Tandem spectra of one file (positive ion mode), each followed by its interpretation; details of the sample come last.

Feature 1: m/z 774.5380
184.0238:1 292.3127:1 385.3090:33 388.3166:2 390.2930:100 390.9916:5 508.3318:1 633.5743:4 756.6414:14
Tentative composition C45H77NO7P+. A better scan would help confirm this. Retention 51.7 min.

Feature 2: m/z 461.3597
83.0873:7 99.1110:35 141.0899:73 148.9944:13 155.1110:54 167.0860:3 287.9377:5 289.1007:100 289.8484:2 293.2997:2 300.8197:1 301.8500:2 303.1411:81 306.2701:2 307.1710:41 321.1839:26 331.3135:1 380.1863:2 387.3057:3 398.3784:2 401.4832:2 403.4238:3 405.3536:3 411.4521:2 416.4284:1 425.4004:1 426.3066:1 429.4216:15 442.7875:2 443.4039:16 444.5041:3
Tentative composition C29H49O4+. Some main peaks are unassigned, so the spectrum may be mixed. Retention 51.8 min.

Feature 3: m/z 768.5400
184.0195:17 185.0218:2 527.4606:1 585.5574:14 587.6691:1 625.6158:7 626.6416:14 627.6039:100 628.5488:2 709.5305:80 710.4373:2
Tentative composition C43H77NO8P+. What was isolated is the M+2 isotope of that ion. Retention 51.9 min.

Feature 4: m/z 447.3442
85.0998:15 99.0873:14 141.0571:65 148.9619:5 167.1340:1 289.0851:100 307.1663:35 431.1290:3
Tentative composition C28H47O4+. A better scan would help confirm this. Some main peaks are unassigned, so the spectrum may be mixed. Retention 52.0 min.

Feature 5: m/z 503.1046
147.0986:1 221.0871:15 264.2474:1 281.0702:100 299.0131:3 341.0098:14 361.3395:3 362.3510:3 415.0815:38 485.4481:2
Likely nickel adduct ion: NiC15H31N3O10S+. Retention 52.0 min.

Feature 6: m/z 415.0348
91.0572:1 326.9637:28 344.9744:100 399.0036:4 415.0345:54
Likely inorganic or metal-containing ion. Retention 52.0 min.

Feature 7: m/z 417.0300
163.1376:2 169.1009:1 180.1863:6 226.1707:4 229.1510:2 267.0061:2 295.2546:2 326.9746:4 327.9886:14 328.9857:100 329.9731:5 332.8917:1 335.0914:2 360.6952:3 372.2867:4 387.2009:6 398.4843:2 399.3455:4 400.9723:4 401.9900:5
Likely inorganic or metal-containing ion. A better scan would help confirm this. Retention 52.2 min.

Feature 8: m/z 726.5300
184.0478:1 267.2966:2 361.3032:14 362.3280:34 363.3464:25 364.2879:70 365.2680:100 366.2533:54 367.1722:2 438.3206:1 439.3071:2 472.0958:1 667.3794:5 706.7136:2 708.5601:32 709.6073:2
Tentative composition C41H75NO7P+. What was isolated is the M+2 isotope of that ion. Retention 52.4 min.

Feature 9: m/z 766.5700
183.9790:100 480.4111:2 526.4406:13 625.5525:24[C42H73O3+] 626.3845:1 637.9258:2 707.5287:1 748.6461:1
Tentative composition C44H81NO7P+. Retention 52.5 min.

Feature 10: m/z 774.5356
184.0617:4 292.3333:1 385.3015:33 386.0410:2 390.2982:100[C24H40NO3+] 390.9034:5 508.3670:1 633.6288:3 714.5610:4 715.5577:5 730.5717:2 756.6409:17
Ion formula C45H77NO7P+; adduct and structure open. A better scan would help confirm this. Retention 52.8 min.

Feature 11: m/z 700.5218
237.0339:8 266.2860:1 311.1875:2 313.2526:1 337.2599:31[C20H35NO3+•] 355.1027:1 362.2442:2 364.2280:100 364.8294:5 371.0522:2 388.2475:10 390.2717:5 682.6385:18
Ion formula C39H75NO7P+; adduct and structure open. Class: Glycerophospholipids. A better scan would help confirm this. Retention 53.0 min.

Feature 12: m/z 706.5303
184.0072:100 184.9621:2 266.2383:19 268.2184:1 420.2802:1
Tentative composition C38H77NO8P+. A better scan would help confirm this. Retention 53.0 min.

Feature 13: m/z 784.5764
184.0351:100[C8H8O5+•] 184.8833:5 496.4295:1 599.5898:2 600.6700:4 601.6814:2 643.5892:1 723.5950:2 724.5897:29 725.5470:12[C42H78O7P+ (C2H5NO lost)] 766.6152:1
Tentative composition C44H83NO8P+. A better scan would help confirm this. Retention 53.1 min.

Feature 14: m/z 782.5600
184.0394:30[C11H6NO2+] 577.6543:1 599.5856:17 641.6006:1 722.7651:4 723.5548:100[C42H78NO6P+•] 724.5928:4
A weak lead: PC 36:4, C44H80NO8P, [M+H]+. A better scan would help confirm this. Retention 53.1 min.

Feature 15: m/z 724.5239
266.2587:2 361.2893:32[C27H37+] 364.2399:100 364.8447:5 600.5389:1 706.5605:17
Tentative composition C41H75NO7P+. A better scan would help confirm this. Retention 53.3 min.

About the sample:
Organism: Mus musculus
MS platform: LTQ Orbitrap Velos
Preparation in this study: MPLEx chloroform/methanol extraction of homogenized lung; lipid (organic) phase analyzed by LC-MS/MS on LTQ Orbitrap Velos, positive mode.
Run details: method: lipidomics LC-MS/MS positive mode, LTQ Orbitrap Velos; material: lung; time: 4 days
Project: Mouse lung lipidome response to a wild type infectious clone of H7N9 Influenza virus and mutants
Keywords: omics, lipidomics, H7N9
Accession: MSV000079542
